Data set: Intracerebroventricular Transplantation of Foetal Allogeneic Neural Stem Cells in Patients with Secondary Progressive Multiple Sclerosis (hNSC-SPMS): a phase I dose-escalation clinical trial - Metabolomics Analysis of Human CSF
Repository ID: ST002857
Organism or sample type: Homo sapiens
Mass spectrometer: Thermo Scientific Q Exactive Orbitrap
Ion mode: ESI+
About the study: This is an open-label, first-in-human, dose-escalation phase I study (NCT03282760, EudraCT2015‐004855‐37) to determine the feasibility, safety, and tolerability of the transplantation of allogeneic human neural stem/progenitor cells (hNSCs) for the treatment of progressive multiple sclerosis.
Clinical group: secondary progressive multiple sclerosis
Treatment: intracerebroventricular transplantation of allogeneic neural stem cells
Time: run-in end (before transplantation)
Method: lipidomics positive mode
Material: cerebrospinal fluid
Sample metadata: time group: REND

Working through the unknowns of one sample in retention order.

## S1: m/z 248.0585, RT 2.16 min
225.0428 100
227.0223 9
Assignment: Reads as siloxane background ion. Estimated probability 0.95.

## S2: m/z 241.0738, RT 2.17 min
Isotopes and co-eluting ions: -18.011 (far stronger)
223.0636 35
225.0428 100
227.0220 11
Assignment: Reads as siloxane background ion. Estimated probability 0.95.

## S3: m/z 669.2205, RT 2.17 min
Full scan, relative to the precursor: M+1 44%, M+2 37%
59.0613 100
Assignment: Formula candidates: C38H34N2NaO8+ (score 0.09, explains 80%); C34H38ClN2O10+ (score 0.09, explains 80%).
